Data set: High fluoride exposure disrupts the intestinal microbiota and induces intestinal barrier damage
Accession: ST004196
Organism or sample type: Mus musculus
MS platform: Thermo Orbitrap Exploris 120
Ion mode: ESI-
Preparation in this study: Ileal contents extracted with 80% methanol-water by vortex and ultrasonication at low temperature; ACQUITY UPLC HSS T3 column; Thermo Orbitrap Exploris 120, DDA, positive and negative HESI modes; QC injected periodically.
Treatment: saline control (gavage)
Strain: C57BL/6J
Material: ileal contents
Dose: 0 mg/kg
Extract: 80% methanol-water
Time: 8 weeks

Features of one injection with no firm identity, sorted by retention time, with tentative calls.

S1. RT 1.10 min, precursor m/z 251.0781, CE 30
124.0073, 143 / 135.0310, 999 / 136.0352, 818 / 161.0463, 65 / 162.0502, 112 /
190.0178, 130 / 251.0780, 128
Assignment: Tentatively Deoxyinosine, O=c1[nH]cnc2c1ncn2C1CC(O)C(CO)O1 or a related isomer (C10H12N4O4, [M-H]-).
Annotated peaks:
m/z 135.0310 C5H3N4O-
m/z 161.0463 C7H5N4O-
m/z 251.0780 precursor
Chance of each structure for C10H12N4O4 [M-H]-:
Deoxyinosine, O=c1[nH]cnc2c1ncn2C1CC(O)C(CO)O1 0.48
1-[4-hydroxy-5-(hydroxymethyl)oxolan-2-yl]-7H-purin-6-one, O=c1c2[nH]cnc2ncn1C1CC(O)C(CO)O1 0.04
something else 0.48

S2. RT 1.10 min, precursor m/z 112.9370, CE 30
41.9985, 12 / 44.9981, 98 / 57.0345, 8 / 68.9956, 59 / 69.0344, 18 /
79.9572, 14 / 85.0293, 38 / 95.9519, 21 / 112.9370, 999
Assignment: Formula: undetermined. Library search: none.

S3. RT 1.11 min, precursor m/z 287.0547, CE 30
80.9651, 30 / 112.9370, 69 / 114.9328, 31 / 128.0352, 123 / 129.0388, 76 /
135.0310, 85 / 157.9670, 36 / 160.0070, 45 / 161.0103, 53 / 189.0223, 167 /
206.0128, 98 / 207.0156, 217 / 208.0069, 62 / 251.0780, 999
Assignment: Tentatively Deoxyinosine, O=c1[nH]cnc2c1ncn2C1CC(O)C(CO)O1 or a related isomer (C10H12N4O4, [M+Cl]-). This ion alone may not settle the call.
Annotated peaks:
m/z 128.0352 C5H6NO3-
m/z 135.0310 C5H3N4O-
m/z 206.0128 C9H5ClN3O-
m/z 251.0780 C10H11N4O4-

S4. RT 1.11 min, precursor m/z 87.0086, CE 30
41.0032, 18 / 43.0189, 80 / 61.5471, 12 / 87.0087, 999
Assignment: Composition C3H3O3-; not identified further.
Annotated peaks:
m/z 41.0032 C2HO-
m/z 43.0189 C2H3O-
m/z 87.0087 precursor

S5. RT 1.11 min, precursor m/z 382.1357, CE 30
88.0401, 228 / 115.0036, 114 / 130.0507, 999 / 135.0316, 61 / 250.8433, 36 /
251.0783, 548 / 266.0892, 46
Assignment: Formula: undetermined. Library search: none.

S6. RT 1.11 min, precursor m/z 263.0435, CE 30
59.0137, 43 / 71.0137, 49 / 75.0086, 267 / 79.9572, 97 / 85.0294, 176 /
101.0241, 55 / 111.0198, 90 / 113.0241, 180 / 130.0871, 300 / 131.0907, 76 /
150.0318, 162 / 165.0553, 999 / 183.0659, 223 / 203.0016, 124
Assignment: C9H12ClN2O5-; most likely C9H12N2O5 as [M+Cl]-. No structure assigned. This ion alone may not settle the call.
Annotated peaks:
m/z 59.0137 C2H3O2-
m/z 71.0137 C3H3O2-
m/z 75.0086 C2H3O3-
m/z 85.0294 C4H5O2-
m/z 101.0241 C4H5O3-
m/z 111.0198 C4H3N2O2-
m/z 113.0241 C5H5O3-
m/z 130.0871 C6H12NO2-
m/z 150.0318 C5H9ClNO2-
m/z 165.0553 C9H9O3-
m/z 183.0659 C9H11O4-

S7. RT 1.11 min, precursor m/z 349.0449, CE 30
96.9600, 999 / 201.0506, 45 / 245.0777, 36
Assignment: Likely inorganic or metal-containing ion.

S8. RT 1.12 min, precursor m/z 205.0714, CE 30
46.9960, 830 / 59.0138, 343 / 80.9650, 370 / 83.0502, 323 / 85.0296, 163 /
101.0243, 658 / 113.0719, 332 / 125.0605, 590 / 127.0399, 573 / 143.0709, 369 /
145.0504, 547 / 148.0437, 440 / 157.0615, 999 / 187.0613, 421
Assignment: Mass differences fit H2O to 187.0613, C2H4O2 to 145.0504, C6H10O4 to 59.0138. Formula: undetermined. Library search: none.

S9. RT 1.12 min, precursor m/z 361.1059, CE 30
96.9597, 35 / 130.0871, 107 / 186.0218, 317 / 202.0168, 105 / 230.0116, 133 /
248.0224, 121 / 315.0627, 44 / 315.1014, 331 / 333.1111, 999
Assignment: Mass differences fit CO to 333.1111, CH2O2 to 315.1014. Formula: undetermined. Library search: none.

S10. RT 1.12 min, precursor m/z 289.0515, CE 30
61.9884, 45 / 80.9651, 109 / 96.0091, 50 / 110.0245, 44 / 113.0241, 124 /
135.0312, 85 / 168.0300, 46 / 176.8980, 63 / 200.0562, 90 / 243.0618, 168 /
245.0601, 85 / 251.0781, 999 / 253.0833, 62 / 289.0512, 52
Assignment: Likely Deoxyinosine, O=c1[nH]cnc2c1ncn2C1CC(O)C(CO)O1 (C10H12N4O4, [M+Cl]-). What was isolated is the M+2 isotope of that ion.

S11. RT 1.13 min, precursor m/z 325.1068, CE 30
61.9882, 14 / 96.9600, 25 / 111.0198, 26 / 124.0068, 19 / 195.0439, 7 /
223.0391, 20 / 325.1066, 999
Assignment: Composition C11H21N2O7S-; not identified further. Likely class: Carboxylic acids and derivatives. A better scan would help confirm this.
Annotated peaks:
m/z 96.9600 HO4S-
m/z 111.0198 C4H3N2O2-
m/z 124.0068 C2H6NO3S-
m/z 195.0439 C5H11N2O4S-
m/z 223.0391 C6H11N2O5S-
m/z 325.1066 precursor

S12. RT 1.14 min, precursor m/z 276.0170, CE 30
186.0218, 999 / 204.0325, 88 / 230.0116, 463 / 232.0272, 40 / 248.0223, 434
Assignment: Tentative composition C9H10NO7S-.
Annotated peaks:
m/z 186.0218 C7H8NO3S-
m/z 204.0325 C7H10NO4S-
m/z 230.0116 C8H8NO5S-
m/z 232.0272 C8H10NO5S-
m/z 248.0223 C8H10NO6S-

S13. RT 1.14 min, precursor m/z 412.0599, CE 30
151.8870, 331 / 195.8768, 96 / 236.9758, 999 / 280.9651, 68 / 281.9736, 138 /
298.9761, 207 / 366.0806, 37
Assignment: Likely inorganic or metal-containing ion.

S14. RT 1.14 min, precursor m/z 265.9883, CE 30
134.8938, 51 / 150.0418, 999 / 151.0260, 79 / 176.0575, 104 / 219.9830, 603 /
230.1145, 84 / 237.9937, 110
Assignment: Mass differences fit CH2O2 to 219.9830. Formula: undetermined. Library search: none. The spectrum may be mixed.

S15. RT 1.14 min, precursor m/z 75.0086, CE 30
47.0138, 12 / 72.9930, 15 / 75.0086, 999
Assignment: Tentative composition C2H3O3-. May be an in-source fragment.
